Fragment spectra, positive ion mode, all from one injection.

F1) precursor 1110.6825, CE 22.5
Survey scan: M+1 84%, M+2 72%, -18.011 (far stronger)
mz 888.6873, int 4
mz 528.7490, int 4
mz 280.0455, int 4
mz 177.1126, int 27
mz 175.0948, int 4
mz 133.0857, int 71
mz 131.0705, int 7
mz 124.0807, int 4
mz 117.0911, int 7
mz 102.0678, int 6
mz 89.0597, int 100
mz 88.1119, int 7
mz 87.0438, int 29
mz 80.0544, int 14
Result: Fragments with one fitting formula: 131.0705 C6H11O3+, 117.0911 C6H13O2+, 89.0597 C4H9O2+, 88.1119 C5H14N+, 87.0438 C4H7O2+. Possible markers: 89.0597 (polyethylene glycol unit). It comes off at 0.6 min.

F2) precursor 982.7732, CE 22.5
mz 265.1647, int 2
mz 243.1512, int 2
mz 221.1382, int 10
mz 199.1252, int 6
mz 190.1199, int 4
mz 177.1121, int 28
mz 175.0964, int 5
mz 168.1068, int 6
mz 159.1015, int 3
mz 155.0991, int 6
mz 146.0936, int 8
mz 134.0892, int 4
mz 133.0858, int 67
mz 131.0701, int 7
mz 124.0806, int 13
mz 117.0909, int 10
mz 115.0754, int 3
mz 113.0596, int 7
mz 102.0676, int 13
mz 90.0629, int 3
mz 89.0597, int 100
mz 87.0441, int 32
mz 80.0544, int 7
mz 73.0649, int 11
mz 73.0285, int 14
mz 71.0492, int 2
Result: Fragments with one fitting formula: 89.0597 C4H9O2+, 87.0441 C4H7O2+, 73.0285 C3H5O2+. Possible markers: 89.0597 (polyethylene glycol unit). The spectrum may be mixed. It comes off at 0.6 min.

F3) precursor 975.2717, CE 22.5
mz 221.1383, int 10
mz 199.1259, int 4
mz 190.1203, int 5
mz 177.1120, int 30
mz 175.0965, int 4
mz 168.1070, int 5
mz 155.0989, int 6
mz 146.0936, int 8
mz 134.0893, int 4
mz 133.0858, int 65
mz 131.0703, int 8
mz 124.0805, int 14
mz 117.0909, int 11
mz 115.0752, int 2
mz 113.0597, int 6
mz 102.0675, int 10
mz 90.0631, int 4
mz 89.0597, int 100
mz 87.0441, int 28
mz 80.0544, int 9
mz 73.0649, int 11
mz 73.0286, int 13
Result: Reads as multiply charged ion. This ion alone may not settle the call. (p = 0.90) The spectrum may be mixed. It comes off at 0.6 min.

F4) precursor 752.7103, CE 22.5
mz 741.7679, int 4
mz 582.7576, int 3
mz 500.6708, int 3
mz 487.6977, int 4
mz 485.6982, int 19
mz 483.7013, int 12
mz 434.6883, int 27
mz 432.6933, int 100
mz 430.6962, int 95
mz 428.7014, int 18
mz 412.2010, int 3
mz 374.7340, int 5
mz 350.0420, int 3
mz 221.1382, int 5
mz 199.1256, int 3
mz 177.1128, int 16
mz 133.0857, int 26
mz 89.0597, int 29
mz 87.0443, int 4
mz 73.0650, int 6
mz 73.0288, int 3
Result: Fragments with one fitting formula: 89.0597 C4H9O2+, 73.0650 C4H9O+. Possible markers: 89.0597 (polyethylene glycol unit). It comes off at 0.7 min.

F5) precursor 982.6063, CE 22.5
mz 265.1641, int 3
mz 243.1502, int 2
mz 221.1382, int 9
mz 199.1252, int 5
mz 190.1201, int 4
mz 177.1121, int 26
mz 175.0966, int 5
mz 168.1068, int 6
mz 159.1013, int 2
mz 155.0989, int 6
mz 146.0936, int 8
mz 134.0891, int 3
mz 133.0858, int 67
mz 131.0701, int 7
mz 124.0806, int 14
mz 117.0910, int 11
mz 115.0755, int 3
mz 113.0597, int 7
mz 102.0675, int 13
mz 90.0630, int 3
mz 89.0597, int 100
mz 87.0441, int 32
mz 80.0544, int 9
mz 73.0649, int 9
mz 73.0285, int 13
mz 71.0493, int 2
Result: Reads as multiply charged ion. This ion alone may not settle the call. (p = 0.90) The spectrum may be mixed. It comes off at 0.6 min.

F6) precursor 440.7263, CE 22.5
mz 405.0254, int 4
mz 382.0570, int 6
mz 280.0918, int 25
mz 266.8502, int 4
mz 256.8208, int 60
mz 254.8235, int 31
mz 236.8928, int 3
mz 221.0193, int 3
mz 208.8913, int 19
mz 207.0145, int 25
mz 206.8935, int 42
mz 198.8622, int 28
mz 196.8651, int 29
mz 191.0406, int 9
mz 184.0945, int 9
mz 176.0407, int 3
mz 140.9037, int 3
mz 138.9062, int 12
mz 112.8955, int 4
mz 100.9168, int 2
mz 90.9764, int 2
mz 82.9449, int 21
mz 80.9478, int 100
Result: Reads as inorganic or metal-containing ion. (p = 0.80). It comes off at 0.7 min.

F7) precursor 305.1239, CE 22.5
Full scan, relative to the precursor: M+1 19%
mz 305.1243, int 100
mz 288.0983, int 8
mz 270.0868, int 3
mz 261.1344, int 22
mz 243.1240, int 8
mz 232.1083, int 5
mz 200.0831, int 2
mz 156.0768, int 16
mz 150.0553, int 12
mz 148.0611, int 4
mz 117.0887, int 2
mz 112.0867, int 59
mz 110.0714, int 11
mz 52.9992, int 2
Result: Likely formula C14H16N4O4 ([M+H]+, ion C14H17N4O4+). (p = 0.80). It comes off at 0.6 min.
Ranked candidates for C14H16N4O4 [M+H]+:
  Histamine-betaxanthin, O=C(O)C1=CC(=CC=NCCc2cnc[nH]2)CC(C(=O)O)N1 28%
  Cc1ncc(CO)c(C2NC(C(=O)O)Cc3[nH]cnc32)c1O 7%
  Cc1ncc(CO)c(C=NC(Cc2cnc[nH]2)C(=O)O)c1O 6%
  other 59%
Fragment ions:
  305.1243 = C14H17N4O4+ (precursor)
  288.0983 = C14H14N3O4+ (loss of NH3)
  270.0868 = C14H12N3O3+ (loss of H2O + NH3)
  261.1344 = C13H17N4O2+ (loss of CO2)
  243.1240 = C13H15N4O+ (loss of CH2O3)
  232.1083 = C12H14N3O2+ (loss of C2H3NO2)
  156.0768 = C6H10N3O2+
  150.0553 = C8H8NO2+
  148.0611 = C5H10NO4+
  112.0867 = C5H10N3+
  110.0714 = C5H8N3+

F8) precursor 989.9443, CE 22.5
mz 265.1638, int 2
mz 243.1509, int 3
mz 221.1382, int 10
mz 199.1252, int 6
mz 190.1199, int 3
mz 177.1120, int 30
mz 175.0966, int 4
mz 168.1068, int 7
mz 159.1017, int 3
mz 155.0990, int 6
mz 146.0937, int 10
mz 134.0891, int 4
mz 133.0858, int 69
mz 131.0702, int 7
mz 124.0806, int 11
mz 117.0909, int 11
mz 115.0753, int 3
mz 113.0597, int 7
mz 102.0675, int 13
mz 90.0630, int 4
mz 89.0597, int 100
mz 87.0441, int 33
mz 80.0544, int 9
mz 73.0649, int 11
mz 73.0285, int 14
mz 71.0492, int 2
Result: Fragments with one fitting formula: 89.0597 C4H9O2+, 87.0441 C4H7O2+, 73.0649 C4H9O+, 73.0285 C3H5O2+. Possible markers: 89.0597 (polyethylene glycol unit). The spectrum may be mixed. It comes off at 0.6 min.

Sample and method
Source: Homo sapiens
MS platform: Thermo Q Exactive Orbitrap
Run details: material: HepG2 cells; time: 24 h; method: Reversed phase; Acquity CSH C18 (100 x 2.1mm, 1.7um); treatment: desaturase inhibitor; strain: HepG2; variable: SDC_i
Study: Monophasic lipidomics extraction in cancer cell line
